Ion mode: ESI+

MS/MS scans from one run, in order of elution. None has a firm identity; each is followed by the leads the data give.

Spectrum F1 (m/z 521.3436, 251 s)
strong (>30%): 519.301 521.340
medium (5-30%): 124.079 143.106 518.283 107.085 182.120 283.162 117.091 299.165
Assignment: Low-mass fragments fit 143.106 C8H15O2+, 117.091 C6H13O2+, 107.085 C8H11+. No formula scored well. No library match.

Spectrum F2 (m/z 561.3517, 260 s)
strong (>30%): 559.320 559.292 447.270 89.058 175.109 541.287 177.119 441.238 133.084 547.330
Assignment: No formula scored well. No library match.

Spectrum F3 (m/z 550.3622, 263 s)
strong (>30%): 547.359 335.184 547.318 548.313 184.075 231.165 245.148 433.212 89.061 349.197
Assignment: No formula scored well. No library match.

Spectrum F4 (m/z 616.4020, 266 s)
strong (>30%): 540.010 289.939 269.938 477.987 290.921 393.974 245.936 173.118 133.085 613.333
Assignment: Low-mass fragments fit 133.085 C6H13O3+. Commonly read as 133.085 (polyethylene glycol unit), though other structures fit. No formula scored well. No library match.

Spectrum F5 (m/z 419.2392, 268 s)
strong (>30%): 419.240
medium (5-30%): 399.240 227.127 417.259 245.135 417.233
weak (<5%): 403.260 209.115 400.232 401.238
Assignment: No formula scored well. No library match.

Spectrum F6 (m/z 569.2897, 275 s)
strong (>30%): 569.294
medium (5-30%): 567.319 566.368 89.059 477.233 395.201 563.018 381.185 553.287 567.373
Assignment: Low-mass fragments fit 89.059 C4H9O2+. Commonly read as 89.059 (polyethylene glycol unit), though other structures fit. No formula scored well. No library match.

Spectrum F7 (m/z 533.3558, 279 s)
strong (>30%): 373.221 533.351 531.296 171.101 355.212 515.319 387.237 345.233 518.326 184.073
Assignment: Low-mass fragments fit 171.101 C9H15O3+. No formula scored well. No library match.

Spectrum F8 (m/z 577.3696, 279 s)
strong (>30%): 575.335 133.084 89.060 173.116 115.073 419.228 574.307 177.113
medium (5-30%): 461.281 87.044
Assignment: Low-mass fragments fit 173.116 C9H17O3+, 89.060 C4H9O2+, 87.044 C4H7O2+. Commonly read as 89.060 (polyethylene glycol unit), though other structures fit. No formula scored well. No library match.

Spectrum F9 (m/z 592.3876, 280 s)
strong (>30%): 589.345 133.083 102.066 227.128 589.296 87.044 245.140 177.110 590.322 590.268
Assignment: Low-mass fragments fit 87.044 C4H7O2+. No formula scored well. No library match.

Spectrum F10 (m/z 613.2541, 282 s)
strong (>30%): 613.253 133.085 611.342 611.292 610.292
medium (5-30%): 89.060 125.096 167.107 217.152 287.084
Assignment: Low-mass fragments fit 133.085 C6H13O3+, 125.096 C8H13O+, 89.060 C4H9O2+. Commonly read as 133.085 (polyethylene glycol unit), 89.060 (polyethylene glycol unit), though other structures fit. No formula scored well. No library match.

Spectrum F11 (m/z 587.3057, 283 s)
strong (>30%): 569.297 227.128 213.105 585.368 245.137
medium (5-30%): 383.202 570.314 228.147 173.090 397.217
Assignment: Low-mass fragments fit 173.090 C7H13N2O3+. No formula scored well. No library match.

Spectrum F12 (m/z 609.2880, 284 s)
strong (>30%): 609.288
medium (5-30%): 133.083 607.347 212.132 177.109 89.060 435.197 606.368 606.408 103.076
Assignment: Low-mass fragments fit 89.060 C4H9O2+. Commonly read as 89.060 (polyethylene glycol unit), though other structures fit. No formula scored well. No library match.

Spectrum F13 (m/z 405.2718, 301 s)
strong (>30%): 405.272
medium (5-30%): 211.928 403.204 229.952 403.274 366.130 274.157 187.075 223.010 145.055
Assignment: Ion formula probably C21H38N2NaO4+. This ion alone may not settle the call.

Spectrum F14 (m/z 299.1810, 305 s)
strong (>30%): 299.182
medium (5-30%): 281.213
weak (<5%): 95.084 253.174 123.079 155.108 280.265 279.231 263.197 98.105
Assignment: Mass differences fit CH2O2 to 253.174. No formula scored well. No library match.

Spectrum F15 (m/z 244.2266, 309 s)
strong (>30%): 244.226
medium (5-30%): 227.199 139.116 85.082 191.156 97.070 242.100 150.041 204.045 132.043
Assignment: Ion formula probably C14H30NO2+.

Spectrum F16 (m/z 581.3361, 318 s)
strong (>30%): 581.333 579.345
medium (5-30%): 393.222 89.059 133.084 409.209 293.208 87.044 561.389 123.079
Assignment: Low-mass fragments fit 89.059 C4H9O2+. Commonly read as 89.059 (polyethylene glycol unit), though other structures fit. No formula scored well. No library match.

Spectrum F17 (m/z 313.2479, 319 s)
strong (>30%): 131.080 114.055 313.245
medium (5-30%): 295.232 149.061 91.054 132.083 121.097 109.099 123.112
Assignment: Low-mass fragments fit 131.080 C5H11N2O2+, 114.055 C5H8NO2+, 91.054 C7H7+. Commonly read as 91.054 (benzyl or tropylium), though other structures fit. Tentative formulas, best first: C17H33N2O3+ (score 0.14, explains 31%). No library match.

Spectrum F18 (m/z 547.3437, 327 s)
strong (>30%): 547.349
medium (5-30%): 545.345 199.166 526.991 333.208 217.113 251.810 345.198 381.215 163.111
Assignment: Low-mass fragments fit 163.111 C11H15O+. No formula scored well. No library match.

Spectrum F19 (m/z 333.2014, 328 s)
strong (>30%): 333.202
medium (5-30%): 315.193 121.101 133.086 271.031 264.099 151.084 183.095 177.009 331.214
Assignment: Low-mass fragments fit 133.086 C6H13O3+, 121.101 C9H13+. Commonly read as 133.086 (polyethylene glycol unit), though other structures fit. No formula scored well. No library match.

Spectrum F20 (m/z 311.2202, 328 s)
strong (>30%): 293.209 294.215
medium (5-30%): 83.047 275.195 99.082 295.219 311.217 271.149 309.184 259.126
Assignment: Likely formula C18H30O4 ([M+H]+, ion C18H31O4+). This scan alone may not settle the call. (p = 0.89).
Fragment ions: m/z 311.217 C18H31O4+ precursor; m/z 293.209 C18H29O3+ (H2O lost)

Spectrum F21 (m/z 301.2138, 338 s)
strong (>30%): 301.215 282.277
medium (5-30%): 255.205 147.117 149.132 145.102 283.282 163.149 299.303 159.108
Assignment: Low-mass fragments fit 149.132 C11H17+, 147.117 C11H15+. No formula scored well. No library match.

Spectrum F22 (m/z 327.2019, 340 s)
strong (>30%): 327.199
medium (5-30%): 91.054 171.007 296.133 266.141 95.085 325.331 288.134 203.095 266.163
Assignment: Low-mass fragments fit 95.085 C7H11+, 91.054 C7H7+. Commonly read as 91.054 (benzyl or tropylium), though other structures fit. No formula scored well. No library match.

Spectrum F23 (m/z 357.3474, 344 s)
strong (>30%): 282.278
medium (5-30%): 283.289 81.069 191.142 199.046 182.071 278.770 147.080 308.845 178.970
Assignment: Ion formula probably C21H45N2O2+. This scan alone may not settle the call. (p = 0.81).
Fragment ions: m/z 282.278 C18H36NO+ (C3H9NO lost); m/z 191.142 C13H19O+; m/z 81.069 C6H9+

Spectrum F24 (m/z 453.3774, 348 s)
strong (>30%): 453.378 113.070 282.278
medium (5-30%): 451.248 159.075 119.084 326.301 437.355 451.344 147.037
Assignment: Low-mass fragments fit 159.075 C6H11N2O3+, 113.070 C5H9N2O+. No formula scored well. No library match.

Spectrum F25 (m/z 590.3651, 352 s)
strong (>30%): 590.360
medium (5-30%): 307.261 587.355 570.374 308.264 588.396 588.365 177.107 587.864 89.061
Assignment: No formula scored well. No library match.

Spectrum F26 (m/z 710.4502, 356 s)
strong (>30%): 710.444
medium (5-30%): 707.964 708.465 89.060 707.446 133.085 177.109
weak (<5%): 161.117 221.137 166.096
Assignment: Low-mass fragments fit 166.096 C8H12N3O+, 161.117 C8H17O3+, 89.060 C4H9O2+. Commonly read as 89.060 (polyethylene glycol unit), though other structures fit. No formula scored well. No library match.

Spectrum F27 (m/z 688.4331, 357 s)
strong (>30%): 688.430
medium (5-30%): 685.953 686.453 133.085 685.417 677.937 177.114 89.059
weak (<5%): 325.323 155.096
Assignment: Low-mass fragments fit 133.085 C6H13O3+, 89.059 C4H9O2+. Commonly read as 133.085 (polyethylene glycol unit), 89.059 (polyethylene glycol unit), though other structures fit. No formula scored well. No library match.

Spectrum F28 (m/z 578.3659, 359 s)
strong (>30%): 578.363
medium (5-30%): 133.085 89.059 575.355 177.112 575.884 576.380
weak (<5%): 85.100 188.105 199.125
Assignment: Low-mass fragments fit 133.085 C6H13O3+, 89.059 C4H9O2+. Commonly read as 133.085 (polyethylene glycol unit), 89.059 (polyethylene glycol unit), though other structures fit. No formula scored well. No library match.

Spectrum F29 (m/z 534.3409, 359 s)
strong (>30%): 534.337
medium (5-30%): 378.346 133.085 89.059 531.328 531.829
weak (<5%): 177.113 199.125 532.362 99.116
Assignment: Low-mass fragments fit 133.085 C6H13O3+, 99.116 C7H15+, 89.059 C4H9O2+. Commonly read as 133.085 (polyethylene glycol unit), 89.059 (polyethylene glycol unit), though other structures fit. No formula scored well. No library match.

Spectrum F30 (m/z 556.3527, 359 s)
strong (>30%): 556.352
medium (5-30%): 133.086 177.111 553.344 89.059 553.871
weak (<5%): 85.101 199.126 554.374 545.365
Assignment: Low-mass fragments fit 89.059 C4H9O2+, 85.101 C6H13+. Commonly read as 89.059 (polyethylene glycol unit), though other structures fit. No formula scored well. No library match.

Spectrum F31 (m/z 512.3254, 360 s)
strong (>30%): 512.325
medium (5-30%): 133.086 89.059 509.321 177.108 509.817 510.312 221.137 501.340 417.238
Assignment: Low-mass fragments fit 89.059 C4H9O2+. Commonly read as 89.059 (polyethylene glycol unit), though other structures fit. No formula scored well. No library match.

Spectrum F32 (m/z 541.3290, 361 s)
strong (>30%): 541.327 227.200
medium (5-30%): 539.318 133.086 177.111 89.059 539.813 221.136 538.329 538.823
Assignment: Low-mass fragments fit 89.059 C4H9O2+. Commonly read as 89.059 (polyethylene glycol unit), though other structures fit. No formula scored well. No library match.

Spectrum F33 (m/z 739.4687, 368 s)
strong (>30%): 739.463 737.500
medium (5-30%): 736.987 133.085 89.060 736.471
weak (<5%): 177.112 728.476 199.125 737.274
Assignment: Low-mass fragments fit 133.085 C6H13O3+, 89.060 C4H9O2+. No formula scored well. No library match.

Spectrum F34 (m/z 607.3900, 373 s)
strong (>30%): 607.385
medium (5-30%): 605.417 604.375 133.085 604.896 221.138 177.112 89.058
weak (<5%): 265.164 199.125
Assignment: Low-mass fragments fit 133.085 C6H13O3+, 89.058 C4H9O2+. Commonly read as 133.085 (polyethylene glycol unit), 89.058 (polyethylene glycol unit), though other structures fit. No formula scored well. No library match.
